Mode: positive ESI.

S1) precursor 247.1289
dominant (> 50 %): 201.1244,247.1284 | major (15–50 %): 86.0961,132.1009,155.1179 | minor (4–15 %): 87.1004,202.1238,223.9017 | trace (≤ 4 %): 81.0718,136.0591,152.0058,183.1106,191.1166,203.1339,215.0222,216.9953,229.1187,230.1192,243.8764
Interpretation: Composition C10H19N2O5+; not identified further. This scan alone may not settle the call. Elutes at 116 s.

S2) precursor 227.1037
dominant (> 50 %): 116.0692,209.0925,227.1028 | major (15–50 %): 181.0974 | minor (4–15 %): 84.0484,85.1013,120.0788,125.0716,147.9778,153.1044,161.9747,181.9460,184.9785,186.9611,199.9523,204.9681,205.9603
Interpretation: Composition C10H15N2O4+; not identified further. This scan alone may not settle the call. Elutes at 119 s.

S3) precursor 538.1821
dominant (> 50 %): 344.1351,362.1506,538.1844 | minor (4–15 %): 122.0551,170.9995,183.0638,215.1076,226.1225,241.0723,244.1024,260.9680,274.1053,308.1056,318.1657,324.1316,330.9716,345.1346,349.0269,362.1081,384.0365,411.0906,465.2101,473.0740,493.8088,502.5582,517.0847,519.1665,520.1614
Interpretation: Tentative composition C24H29FN3O10+. Class: Quinolines and derivatives. Estimated probability 0.58. Elutes at 128 s.
Assigned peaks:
- 538.1844 C24H29FN3O10+ (precursor)
- 384.0365 C15H11FNO10+
- 362.1506 C18H21FN3O4+
- 362.1081 C14H20NO10+
- 308.1056 C22H14NO+
- 244.1024 C7H18NO8+
- 241.0723 C8H14FO7+
Chance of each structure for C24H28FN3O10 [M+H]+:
- CC1COc2c(N3CCN(C)CC3)c(F)cc3c(=O)c(C(=O)OC4OC(C(=O)O)C(O)C(O)C4O)cn1c23 0.31
- other 0.69

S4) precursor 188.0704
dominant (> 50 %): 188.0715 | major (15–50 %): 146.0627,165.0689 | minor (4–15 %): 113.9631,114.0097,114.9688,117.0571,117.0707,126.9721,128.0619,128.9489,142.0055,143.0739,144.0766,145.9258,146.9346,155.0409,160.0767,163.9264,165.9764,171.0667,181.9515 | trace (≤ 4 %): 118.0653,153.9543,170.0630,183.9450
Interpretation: Composition C11H10NO2+; not identified further. Elutes at 131 s.

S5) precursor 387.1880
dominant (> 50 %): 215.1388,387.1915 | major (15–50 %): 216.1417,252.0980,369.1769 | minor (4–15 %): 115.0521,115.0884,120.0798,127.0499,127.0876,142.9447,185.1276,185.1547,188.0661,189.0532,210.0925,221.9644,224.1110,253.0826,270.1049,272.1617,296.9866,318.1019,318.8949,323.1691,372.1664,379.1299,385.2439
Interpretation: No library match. Candidate ion formulas, none certain: C16H27N4O7+ (55% of fragment height). Neutral losses: H2O to 369.1769. By mass alone: 127.0499 C5H7N2O2+, 120.0798 C8H10N+. Elutes at 132 s.

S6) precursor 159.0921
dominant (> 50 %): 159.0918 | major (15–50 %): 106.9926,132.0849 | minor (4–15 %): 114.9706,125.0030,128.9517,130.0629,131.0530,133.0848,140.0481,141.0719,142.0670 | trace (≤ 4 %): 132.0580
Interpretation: Composition C10H11N2+; not identified further. This scan alone may not settle the call. Elutes at 135 s.

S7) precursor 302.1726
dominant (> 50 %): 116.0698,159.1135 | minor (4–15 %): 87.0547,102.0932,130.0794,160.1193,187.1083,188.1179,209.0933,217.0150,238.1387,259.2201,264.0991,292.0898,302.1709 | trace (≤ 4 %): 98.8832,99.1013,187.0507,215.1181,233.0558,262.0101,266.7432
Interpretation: [M+H]+ of C13H23N3O5; a weak lead is Ser-Val-Pro, CC(C)C(NC(=O)C(N)CO)C(=O)N1CCCC1C(=O)O or something close to it. Class: Carboxylic acids and derivatives. Estimated probability 0.69. Elutes at 136 s.
Assigned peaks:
- 302.1709 C13H24N3O5+ (precursor)
- 238.1387 C8H20N3O5+
- 188.1179 C11H14N3+
- 187.1083 C8H15N2O3+
- 159.1135 C7H15N2O2+
- 116.0698 C5H10NO2+
- 87.0547 C3H7N2O+
Chance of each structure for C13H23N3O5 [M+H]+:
- Ser-Val-Pro, CC(C)C(NC(=O)C(N)CO)C(=O)N1CCCC1C(=O)O 0.69
- other 0.31

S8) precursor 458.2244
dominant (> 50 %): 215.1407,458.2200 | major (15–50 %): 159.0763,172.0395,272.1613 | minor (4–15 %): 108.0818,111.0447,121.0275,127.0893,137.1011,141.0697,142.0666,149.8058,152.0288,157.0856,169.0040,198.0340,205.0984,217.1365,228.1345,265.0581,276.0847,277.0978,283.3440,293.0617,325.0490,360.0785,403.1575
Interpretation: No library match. No confident formula. By mass alone: 141.0697 C11H9+, 111.0447 C6H7O2+. Elutes at 139 s.

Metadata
Species: Homo sapiens
Acquired on: maXis impact HD
Preparation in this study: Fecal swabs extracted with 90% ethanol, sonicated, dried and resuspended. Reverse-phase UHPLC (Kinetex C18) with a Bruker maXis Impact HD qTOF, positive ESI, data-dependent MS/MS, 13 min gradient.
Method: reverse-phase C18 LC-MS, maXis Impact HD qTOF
Material: stool (fecal swab)
Extract: 90% ethanol-water
Dataset: American Gut Phase 1 - Metabolomics
